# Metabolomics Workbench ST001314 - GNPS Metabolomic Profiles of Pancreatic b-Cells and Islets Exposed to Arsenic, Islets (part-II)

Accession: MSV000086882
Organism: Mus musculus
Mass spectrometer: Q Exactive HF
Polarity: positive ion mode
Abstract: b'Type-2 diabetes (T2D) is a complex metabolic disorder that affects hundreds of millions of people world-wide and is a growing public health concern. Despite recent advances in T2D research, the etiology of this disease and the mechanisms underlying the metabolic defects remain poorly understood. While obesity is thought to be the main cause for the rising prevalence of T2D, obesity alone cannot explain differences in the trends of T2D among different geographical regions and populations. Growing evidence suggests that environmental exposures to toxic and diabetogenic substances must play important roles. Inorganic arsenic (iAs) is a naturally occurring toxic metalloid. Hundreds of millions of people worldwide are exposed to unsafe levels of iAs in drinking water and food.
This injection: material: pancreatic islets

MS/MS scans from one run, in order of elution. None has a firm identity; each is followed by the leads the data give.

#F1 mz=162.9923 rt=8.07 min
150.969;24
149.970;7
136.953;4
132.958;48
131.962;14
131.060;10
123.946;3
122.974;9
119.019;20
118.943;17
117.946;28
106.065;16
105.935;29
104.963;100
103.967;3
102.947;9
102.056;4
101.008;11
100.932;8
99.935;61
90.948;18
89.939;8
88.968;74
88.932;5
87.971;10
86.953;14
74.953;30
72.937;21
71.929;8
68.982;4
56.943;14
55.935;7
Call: Likely inorganic or metal-containing ion.

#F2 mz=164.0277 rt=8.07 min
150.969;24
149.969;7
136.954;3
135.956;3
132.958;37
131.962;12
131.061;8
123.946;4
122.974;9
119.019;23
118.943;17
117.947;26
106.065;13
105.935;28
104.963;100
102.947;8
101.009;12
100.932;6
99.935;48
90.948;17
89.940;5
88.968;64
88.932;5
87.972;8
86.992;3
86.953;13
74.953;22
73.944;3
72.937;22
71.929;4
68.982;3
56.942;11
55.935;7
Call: Likely inorganic or metal-containing ion.

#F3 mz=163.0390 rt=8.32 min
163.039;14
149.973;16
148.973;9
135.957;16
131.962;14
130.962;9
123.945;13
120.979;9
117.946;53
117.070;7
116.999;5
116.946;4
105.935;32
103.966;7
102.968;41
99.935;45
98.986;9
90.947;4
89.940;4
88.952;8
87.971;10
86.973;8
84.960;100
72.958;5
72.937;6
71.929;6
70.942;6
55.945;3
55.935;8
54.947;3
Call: Likely inorganic or metal-containing ion.

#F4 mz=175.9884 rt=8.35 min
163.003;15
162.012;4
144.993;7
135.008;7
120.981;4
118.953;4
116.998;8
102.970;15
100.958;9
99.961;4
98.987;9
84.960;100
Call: Likely inorganic or metal-containing ion.

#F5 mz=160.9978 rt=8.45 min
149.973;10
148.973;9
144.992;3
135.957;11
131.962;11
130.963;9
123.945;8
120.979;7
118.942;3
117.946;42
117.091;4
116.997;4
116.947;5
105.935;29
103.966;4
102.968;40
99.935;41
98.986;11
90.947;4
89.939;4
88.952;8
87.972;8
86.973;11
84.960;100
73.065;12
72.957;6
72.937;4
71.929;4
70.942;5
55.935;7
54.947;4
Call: Likely inorganic or metal-containing ion.

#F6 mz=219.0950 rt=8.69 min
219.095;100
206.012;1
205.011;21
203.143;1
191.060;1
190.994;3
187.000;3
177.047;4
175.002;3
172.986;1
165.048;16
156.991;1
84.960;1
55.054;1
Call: Neutral losses: C3H6 to 177.047.

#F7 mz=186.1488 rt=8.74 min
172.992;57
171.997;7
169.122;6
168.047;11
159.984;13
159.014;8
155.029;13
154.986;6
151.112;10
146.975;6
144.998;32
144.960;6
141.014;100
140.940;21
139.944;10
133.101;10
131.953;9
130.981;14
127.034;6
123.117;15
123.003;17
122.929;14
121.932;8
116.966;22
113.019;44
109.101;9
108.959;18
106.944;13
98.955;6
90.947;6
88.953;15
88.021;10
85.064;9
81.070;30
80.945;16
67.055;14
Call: Tentative composition C10H20NO2+. Some main peaks are unassigned, so the spectrum may be mixed.

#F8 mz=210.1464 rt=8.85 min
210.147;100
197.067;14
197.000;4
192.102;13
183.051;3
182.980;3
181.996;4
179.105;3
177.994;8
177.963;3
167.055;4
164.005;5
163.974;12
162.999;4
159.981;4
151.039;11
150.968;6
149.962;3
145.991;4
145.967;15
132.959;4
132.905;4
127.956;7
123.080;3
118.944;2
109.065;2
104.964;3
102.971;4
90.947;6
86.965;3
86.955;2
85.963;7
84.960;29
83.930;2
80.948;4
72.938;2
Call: Ion formula C10H21NNaO2+; adduct and structure open. Another ion of the same compound would help confirm this.

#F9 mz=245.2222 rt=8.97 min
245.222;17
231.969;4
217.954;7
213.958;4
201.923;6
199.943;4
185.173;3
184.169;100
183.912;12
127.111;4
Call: Likely formula C13H28N2O2 ([M+H]+, ion C13H29N2O2+).
Annotated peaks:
245.222 = C13H29N2O2+ (precursor)
184.169 = C11H22NO+ (loss of C2H7NO)
127.111 = C8H15O+
Structure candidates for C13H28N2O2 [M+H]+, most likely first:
N,N-dimethyl-3-(octanoylamino)propan-1-amine oxide, CCCCCCCC(=O)NCCC[N+](C)(C)[O-]: 0.27
other: 0.73

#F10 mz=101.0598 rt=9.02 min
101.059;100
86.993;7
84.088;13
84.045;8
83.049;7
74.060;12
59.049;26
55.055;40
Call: [M+H]+ of C5H8O2; a weak lead is 5-valerolactone, O=C1CCCCO1 or something close to it.
Annotated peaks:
101.059 = C5H9O2+ (precursor)
83.049 = C5H7O+ (loss of H2O)
59.049 = C3H7O+ (loss of C2H2O)
55.055 = C4H7+ (loss of CH2O2)
Structure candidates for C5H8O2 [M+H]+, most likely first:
5-valerolactone, O=C1CCCCO1: 0.14
Gamma-Valerolactone, CC1CCC(=O)O1: 0.06
4-pentenoic acid, C=CCCC(=O)O: 0.04
other: 0.76

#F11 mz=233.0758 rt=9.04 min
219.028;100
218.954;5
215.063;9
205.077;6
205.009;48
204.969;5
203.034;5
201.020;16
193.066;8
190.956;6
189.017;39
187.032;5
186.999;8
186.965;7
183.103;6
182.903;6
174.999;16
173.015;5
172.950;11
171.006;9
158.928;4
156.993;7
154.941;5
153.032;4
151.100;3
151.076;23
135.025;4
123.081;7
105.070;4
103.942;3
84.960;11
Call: No annotation.

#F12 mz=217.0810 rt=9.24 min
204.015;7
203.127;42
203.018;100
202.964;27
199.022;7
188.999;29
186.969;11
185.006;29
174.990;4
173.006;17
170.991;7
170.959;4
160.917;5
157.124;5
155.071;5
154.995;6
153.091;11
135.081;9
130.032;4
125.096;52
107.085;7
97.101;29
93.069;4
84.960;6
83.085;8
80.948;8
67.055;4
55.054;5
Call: Not annotated.

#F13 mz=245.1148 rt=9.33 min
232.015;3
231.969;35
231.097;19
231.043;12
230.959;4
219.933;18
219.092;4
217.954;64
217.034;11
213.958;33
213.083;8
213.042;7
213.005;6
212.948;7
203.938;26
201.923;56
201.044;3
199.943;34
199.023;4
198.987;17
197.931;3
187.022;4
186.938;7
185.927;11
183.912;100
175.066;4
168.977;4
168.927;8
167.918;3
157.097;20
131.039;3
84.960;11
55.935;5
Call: Tentative composition C10H22KO4+. Another ion of the same compound would help confirm this. Some main peaks are unassigned, so the spectrum may be mixed.

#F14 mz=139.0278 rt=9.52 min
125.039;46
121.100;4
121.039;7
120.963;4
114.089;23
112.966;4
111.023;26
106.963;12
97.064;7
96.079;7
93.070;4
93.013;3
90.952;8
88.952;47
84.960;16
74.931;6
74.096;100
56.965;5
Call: No confident match or formula.

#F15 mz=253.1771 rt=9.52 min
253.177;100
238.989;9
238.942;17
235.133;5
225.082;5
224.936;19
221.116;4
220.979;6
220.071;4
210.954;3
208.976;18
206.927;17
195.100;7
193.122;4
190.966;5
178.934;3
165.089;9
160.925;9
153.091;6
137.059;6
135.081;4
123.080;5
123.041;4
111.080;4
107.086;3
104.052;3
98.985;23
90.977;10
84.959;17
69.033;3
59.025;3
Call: No annotation.

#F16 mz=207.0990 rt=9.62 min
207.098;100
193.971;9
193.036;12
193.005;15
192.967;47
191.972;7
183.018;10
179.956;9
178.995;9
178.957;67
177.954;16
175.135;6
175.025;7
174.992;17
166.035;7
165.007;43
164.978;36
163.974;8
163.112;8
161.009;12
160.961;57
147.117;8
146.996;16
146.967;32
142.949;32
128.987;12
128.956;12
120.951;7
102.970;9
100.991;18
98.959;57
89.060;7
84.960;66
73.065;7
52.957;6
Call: Not annotated.
